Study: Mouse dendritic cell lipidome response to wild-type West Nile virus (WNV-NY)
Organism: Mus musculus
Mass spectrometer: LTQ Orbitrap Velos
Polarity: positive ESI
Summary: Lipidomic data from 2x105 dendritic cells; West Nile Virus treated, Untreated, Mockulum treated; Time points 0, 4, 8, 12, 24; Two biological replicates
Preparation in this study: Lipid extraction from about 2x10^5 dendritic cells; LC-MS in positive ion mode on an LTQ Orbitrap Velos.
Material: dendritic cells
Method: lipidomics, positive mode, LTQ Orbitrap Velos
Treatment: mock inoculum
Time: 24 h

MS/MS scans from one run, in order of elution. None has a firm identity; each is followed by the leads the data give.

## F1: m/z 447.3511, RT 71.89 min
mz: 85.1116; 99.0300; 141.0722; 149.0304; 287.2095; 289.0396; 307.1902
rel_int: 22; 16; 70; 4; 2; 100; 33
Best ion formula, uncertain: C28H47O4+. Much of the strong signal is not assigned to this ion.

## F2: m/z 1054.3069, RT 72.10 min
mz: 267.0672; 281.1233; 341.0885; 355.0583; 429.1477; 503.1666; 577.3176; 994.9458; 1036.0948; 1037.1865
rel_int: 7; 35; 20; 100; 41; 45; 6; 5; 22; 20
Likely siloxane background ion. This scan alone may not settle the call. (p = 0.93)

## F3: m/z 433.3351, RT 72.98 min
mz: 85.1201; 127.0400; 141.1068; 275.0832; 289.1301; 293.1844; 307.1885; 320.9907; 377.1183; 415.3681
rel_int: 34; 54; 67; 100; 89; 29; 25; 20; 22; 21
Low-mass fragments fit 127.0400 C6H7O3+. No confident formula. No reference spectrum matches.

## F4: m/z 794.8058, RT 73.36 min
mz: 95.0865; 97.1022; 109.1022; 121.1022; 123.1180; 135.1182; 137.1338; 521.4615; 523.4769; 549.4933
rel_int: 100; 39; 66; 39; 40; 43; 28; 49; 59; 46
Low-mass fragments fit 137.1338 C10H17+, 135.1182 C10H15+, 123.1180 C9H15+, 121.1022 C9H13+, 109.1022 C8H13+, 97.1022 C7H13+, 95.0865 C7H11+. No confident formula. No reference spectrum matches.

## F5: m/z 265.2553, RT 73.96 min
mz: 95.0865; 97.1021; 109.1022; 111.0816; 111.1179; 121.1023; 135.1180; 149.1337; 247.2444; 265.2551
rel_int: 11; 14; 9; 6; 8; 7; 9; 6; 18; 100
ann: C7H11+; C7H13+; C8H13+; C7H11O+; C8H15+; C9H13+; C10H15+; C11H17+; C18H31+; C18H33O+ precursor
Composition C18H33O+; not identified further. Likely class: Fatty Acyls. (p = 1.00)

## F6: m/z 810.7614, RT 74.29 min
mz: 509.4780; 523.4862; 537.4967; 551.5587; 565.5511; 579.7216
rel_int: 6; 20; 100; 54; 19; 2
Best ion formula, uncertain: C50H100NO6+.

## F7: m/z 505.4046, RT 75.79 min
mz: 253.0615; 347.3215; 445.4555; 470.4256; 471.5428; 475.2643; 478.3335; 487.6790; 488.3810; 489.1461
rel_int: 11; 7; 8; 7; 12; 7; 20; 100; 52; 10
Best ion formula, uncertain: C30H53N2O4+. Much of the strong signal is not assigned to this ion.

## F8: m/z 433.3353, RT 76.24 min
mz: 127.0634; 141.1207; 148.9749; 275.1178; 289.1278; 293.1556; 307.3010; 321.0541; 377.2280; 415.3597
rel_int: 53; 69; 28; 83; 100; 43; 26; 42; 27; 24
Best ion formula, uncertain: C27H45O4+. Much of the strong signal is not assigned to this ion.

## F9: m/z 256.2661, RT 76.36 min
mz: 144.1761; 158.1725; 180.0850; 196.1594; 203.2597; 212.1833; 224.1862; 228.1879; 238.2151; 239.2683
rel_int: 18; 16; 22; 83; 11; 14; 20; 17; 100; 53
Low-mass fragments fit 144.1761 C9H22N+. No confident formula. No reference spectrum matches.

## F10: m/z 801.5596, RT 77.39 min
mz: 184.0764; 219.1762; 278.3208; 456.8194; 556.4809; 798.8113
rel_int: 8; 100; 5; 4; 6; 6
ann: -; C15H23O+ (*Cc1cc(C(C)(C)C)c(O)c(C(C)(C)C)c1); -; -; -; -
Likely Irganox 3114, CC(C)(C)c1cc(Cn2c(=O)n(Cc3cc(C(C)(C)C)c(O)c(C(C)(C)C)c3)c(=O)n(Cc3cc(C(C)(C)C)c(O)c(C(C)(C)C)c3)c2=O)cc(C(C)(C)C)c1O (C48H69N3O6, [M+NH4]+). (p = 0.76).
Possible structures for C48H69N3O6 [M+NH4]+ (probability): 0.76 Irganox 3114, CC(C)(C)c1cc(Cn2c(=O)n(Cc3cc(C(C)(C)C)c(O)c(C(C)(C)C)c3)c(=O)n(Cc3cc(C(C)(C)C)c(O)c(C(C)(C)C)c3)c2=O)cc(C(C)(C)C)c1O; 0.24 other

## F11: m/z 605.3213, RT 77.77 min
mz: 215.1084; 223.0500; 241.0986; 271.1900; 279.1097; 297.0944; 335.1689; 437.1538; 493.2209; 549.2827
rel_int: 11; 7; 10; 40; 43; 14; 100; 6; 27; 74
Composition C33H51O6P2+; not identified further. This scan alone may not settle the call.

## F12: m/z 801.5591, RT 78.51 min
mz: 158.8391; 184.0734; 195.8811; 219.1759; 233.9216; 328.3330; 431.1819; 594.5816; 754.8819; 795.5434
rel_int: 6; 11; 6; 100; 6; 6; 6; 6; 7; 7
ann: -; C7H10N3O3+; -; C15H23O+; -; -; -; -; -; -
Likely Irganox 3114, CC(C)(C)c1cc(Cn2c(=O)n(Cc3cc(C(C)(C)C)c(O)c(C(C)(C)C)c3)c(=O)n(Cc3cc(C(C)(C)C)c(O)c(C(C)(C)C)c3)c2=O)cc(C(C)(C)C)c1O or a close isomer (C48H69N3O6, [M+NH4]+). This scan alone may not settle the call. (p = 0.71).
Possible structures for C48H69N3O6 [M+NH4]+ (probability): 0.38 Irganox 3114, CC(C)(C)c1cc(Cn2c(=O)n(Cc3cc(C(C)(C)C)c(O)c(C(C)(C)C)c3)c(=O)n(Cc3cc(C(C)(C)C)c(O)c(C(C)(C)C)c3)c2=O)cc(C(C)(C)C)c1O; 0.03 CC(C)Cc1cc(Cn2c(=O)n(Cc3cc(CC(C)C)c(O)c(C(C)(C)C)c3)c(=O)n(Cc3cc(CC(C)C)c(O)c(C(C)(C)C)c3)c2=O)cc(C(C)(C)C)c1O; 0.59 other

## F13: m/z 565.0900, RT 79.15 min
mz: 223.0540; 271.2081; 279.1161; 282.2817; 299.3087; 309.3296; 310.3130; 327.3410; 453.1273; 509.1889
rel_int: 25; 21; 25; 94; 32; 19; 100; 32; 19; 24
No confident formula. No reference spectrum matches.

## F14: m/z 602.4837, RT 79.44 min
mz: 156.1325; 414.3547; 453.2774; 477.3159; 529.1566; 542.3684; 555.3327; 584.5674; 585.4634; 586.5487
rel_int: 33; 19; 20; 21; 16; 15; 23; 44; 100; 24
Best ion formula, uncertain: C37H64NO5+.

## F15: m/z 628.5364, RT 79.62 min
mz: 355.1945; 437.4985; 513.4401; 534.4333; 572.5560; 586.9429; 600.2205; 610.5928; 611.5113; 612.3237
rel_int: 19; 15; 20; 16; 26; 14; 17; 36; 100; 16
Best ion formula, uncertain: C40H70NO4+.

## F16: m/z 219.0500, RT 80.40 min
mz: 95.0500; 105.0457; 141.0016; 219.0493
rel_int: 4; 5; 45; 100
ann: C6H7O+; -; C6H5O2S+; C12H11O2S+ precursor
Likely Diphenylsulfone, O=S(=O)(c1ccccc1)c1ccccc1 or a close isomer (C12H10O2S, [M+H]+). Likely class: Benzene and substituted derivatives. (p = 0.87).
Possible structures for C12H10O2S [M+H]+ (probability): 0.46 Diphenylsulfone, O=S(=O)(c1ccccc1)c1ccccc1; 0.54 other

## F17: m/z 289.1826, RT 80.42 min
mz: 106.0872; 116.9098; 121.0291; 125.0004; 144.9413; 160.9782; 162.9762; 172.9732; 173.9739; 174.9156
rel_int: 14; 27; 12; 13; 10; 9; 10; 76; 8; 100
No confident formula. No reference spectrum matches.

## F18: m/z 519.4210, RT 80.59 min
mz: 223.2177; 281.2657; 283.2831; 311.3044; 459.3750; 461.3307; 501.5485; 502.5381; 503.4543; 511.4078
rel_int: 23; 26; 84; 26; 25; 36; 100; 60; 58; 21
No confident formula. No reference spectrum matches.

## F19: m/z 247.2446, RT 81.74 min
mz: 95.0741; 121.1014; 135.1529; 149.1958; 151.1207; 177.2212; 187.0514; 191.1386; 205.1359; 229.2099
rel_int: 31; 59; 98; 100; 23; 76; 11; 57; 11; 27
Composition C18H31+; not identified further. This scan alone may not settle the call. Much of the strong signal is not assigned to this ion.

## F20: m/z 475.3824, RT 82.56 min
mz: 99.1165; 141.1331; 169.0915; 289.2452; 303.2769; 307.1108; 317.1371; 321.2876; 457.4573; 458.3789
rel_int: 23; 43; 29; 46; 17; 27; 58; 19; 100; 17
Best ion formula, uncertain: C30H51O4+. Much of the strong signal is not assigned to this ion.

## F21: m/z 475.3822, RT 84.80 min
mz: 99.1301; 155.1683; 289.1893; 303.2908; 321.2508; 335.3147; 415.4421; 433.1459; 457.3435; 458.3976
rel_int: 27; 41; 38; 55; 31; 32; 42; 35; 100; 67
Best ion formula, uncertain: C30H51O4+. This scan alone may not settle the call. Much of the strong signal is not assigned to this ion.

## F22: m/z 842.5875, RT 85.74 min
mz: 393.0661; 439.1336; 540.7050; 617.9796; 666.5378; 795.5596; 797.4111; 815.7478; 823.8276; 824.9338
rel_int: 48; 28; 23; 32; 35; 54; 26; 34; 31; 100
Best ion formula, uncertain: C50H76N5O6+. This ion alone may not settle the call.

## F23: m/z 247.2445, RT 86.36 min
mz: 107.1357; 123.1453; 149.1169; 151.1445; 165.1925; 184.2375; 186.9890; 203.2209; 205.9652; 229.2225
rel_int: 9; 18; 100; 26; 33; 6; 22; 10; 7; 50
Composition C18H31+; not identified further. This scan alone may not settle the call. Much of the strong signal is not assigned to this ion.

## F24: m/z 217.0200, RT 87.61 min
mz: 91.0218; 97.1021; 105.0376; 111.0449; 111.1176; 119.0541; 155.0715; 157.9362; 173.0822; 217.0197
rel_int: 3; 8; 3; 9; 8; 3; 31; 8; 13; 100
No confident formula. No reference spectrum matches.

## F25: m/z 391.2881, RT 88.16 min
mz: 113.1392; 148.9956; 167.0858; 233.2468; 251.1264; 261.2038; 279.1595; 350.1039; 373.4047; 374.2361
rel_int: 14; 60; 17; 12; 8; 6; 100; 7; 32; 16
Best ion formula, uncertain: C24H39O4+.

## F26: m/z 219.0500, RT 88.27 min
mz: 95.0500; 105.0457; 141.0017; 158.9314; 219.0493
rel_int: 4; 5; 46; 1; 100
ann: C6H7O+; -; C6H5O2S+; -; C12H11O2S+ precursor
Likely Diphenylsulfone, O=S(=O)(c1ccccc1)c1ccccc1 or a close isomer (C12H10O2S, [M+H]+). Likely class: Benzene and substituted derivatives. (p = 0.87).
Possible structures for C12H10O2S [M+H]+ (probability): 0.46 Diphenylsulfone, O=S(=O)(c1ccccc1)c1ccccc1; 0.54 other

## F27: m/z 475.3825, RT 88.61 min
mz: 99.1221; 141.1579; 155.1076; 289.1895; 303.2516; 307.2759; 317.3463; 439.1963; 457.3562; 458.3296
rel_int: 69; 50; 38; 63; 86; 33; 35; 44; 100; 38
Low-mass fragments fit 155.1076 C9H15O2+. No confident formula. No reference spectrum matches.

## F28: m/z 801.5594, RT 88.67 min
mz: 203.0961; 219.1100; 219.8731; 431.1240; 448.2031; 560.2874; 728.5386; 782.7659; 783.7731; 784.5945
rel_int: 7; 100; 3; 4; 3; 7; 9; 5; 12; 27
ann: -; C7H15N4O4+; -; -; -; -; -; -; -; -
C48H73N4O6+; most likely C48H69N3O6 as [M+NH4]+. No structure assigned. This ion alone may not settle the call. (p = 0.71)

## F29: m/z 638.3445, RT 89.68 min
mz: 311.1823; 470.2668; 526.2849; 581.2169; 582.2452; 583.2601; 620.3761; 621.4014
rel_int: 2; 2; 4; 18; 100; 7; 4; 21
Best ion formula, uncertain: C33H54NO7P2+. This ion alone may not settle the call. Much of the strong signal is not assigned to this ion.
